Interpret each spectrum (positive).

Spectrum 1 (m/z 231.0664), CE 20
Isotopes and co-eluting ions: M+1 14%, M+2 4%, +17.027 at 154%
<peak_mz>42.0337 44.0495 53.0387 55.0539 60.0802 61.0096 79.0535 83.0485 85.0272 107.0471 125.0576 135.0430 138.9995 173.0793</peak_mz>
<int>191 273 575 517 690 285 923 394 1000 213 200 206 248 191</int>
<annotation>"" "" "C4H5+" "C4H7+" "" "C2H5S+" "C6H7+" "C5H7O+" "C4H5O2+" "" "" "C8H7O2+" "" "C8H13O4+"</annotation>
Result: Best ion formula, uncertain: C10H15O4S+. This scan alone may not settle the call. Elutes at 329 s.

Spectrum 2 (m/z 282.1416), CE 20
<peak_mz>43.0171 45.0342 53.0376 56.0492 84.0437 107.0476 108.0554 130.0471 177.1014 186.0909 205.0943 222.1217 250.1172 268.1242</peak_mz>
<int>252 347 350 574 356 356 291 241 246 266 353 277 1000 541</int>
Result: Precursor loses CH4O to 250.1172, C2H4O2 to 222.1217. Fragments with one fitting formula: 84.0437 C4H6NO+, 56.0492 C3H6N+, 43.0171 C2H3O+. Often a marker: 84.0437 (glutamate or glutamine fragment); isomers are possible. Elutes at 332 s.

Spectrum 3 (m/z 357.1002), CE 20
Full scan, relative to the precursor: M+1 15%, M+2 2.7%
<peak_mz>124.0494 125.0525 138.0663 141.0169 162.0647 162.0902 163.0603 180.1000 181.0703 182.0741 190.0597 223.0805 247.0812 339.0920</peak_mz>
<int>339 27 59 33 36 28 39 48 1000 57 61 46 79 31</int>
<annotation>"C5H6N3O+" "" "" "" "" "" "" "C10H14NO2+" "C7H9N4O2+" "" "C9H8N3O2+" "" "C11H11N4O3+" ""</annotation>
Result: Likely formula C13H16N4O8 ([M+H]+, ion C13H17N4O8+). Elutes at 332 s.

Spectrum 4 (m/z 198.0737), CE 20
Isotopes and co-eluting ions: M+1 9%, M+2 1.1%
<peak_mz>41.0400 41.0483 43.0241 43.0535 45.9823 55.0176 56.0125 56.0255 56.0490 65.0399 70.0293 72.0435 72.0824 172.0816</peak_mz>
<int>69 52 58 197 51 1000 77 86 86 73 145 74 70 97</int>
<annotation>"" "" "" "C3H7+" "" "C3H3O+" "C2H2NO+" "" "C3H6N+" "" "" "C3H6NO+" "" ""</annotation>
Result: Best ion formula, uncertain: C9H12NO4+. This scan alone may not settle the call. Elutes at 333 s.

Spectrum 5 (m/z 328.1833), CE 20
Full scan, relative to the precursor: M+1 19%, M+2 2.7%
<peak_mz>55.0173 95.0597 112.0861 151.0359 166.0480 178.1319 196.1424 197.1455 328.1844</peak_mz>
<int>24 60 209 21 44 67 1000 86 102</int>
<annotation>"" "C5H7N2+" "C5H10N3+" "" "C8H8NO3+" "C10H16N3+" "C10H18N3O+" "" "C15H26N3O5+ precursor"</annotation>
Result: Likely formula C15H25N3O5 ([M+H]+, ion C15H26N3O5+). Elutes at 329 s.

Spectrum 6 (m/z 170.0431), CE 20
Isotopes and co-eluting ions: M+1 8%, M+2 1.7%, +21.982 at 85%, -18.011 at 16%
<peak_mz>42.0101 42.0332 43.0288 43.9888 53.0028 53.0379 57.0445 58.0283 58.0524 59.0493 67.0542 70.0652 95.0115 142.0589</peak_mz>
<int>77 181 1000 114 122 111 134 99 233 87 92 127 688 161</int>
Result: Best ion formula, uncertain: C7H8NO4+. Elutes at 333 s.

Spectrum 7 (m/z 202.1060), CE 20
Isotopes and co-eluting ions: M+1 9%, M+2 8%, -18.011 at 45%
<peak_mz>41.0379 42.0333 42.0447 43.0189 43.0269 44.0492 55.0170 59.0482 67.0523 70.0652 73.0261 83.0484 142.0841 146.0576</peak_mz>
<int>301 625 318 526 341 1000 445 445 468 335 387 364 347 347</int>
<annotation>"C3H5+" "C2H4N+" "" "" "" "C2H6N+" "C3H3O+" "C3H7O+" "" "C4H8N+" "" "C5H7O+" "" ""</annotation>
Result: Best ion formula, uncertain: C9H16NO4+. This scan alone may not settle the call. Elutes at 330 s.

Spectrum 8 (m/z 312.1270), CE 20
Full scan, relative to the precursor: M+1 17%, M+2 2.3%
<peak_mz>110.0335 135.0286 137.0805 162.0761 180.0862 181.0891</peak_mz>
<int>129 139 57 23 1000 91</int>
<annotation>"C4H4N3O+" "" "" "" "C7H10N5O+ (piece *n1cnc2c(=O)[nH]c(N(C)C)nc21)" ""</annotation>
Result: Likely N2,N2-Dimethylguanosine, CN(C)c1nc2c(ncn2C2OC(CO)C(O)C2O)c(=O)[nH]1 (C12H17N5O5, [M+H]+). Likely class: Purine nucleosides. Elutes at 327 s.
Chance of each structure for C12H17N5O5 [M+H]+: N2,N2-Dimethylguanosine, CN(C)c1nc2c(ncn2C2OC(CO)C(O)C2O)c(=O)[nH]1, p=88%; something else, p=12%

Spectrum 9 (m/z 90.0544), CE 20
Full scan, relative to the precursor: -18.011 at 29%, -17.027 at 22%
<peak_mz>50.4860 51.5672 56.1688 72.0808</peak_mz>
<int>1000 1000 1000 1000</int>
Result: Best ion formula, uncertain: C3H8NO2+. May be an in-source fragment. Much of the strong signal is not assigned to this ion. Elutes at 330 s.

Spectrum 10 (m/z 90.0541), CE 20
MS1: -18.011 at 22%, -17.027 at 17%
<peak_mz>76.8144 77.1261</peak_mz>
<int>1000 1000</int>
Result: Best ion formula, uncertain: C3H8NO2+. May be an in-source fragment. Much of the strong signal is not assigned to this ion. Elutes at 329 s.

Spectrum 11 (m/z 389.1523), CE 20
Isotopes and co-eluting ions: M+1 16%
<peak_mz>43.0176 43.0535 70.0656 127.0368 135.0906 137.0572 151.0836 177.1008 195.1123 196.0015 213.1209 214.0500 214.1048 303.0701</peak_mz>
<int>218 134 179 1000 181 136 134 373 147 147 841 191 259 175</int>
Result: Fragments with one fitting formula: 135.0906 C8H11N2+, 43.0535 C3H7+, 43.0176 C2H3O+. Elutes at 332 s.

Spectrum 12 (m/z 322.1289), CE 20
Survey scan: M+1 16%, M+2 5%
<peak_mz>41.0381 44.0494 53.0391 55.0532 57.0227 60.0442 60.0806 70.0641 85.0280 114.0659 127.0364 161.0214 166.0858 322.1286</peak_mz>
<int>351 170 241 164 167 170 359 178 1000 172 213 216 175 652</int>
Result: Formula candidates: C16H21ClN3O2+, score 0.51. Top candidate: [M+H]+ of C16H20ClN3O2. Assuming C16H21ClN3O2+: fragments: 166.0858 C9H12NO2+, 114.0659 C4H8N3O+, 85.0280 C4H5O2+, 70.0641 C4H8N+, 60.0806 C3H10N+, 60.0442 C2H6NO+, 55.0532 C4H7+, 53.0391 C4H5+, 44.0494 C2H6N+, 41.0381 C3H5+. Elutes at 329 s.

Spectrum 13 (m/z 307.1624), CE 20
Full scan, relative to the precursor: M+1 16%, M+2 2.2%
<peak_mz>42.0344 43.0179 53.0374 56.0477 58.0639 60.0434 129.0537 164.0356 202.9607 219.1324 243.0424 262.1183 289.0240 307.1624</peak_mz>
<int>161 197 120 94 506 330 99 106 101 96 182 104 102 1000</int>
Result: Fragments with one fitting formula: 129.0537 C6H9O3+, 43.0179 C2H3O+. Elutes at 327 s.

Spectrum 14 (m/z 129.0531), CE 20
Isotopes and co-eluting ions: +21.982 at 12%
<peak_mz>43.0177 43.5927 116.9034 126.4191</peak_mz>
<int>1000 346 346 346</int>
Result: Composition C6H9O3+; not identified further. This scan alone may not settle the call. Elutes at 330 s.

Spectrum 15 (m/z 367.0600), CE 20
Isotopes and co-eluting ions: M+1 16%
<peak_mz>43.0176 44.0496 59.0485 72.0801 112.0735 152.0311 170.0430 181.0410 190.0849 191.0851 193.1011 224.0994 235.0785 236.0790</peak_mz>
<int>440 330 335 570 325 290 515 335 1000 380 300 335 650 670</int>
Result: Fragments with one fitting formula: 72.0801 C4H10N+, 59.0485 C3H7O+, 44.0496 C2H6N+, 43.0176 C2H3O+. Elutes at 330 s.

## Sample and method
Sample origin: Homo sapiens
Mass spectrometer: Bruker TIMS tof MS
Study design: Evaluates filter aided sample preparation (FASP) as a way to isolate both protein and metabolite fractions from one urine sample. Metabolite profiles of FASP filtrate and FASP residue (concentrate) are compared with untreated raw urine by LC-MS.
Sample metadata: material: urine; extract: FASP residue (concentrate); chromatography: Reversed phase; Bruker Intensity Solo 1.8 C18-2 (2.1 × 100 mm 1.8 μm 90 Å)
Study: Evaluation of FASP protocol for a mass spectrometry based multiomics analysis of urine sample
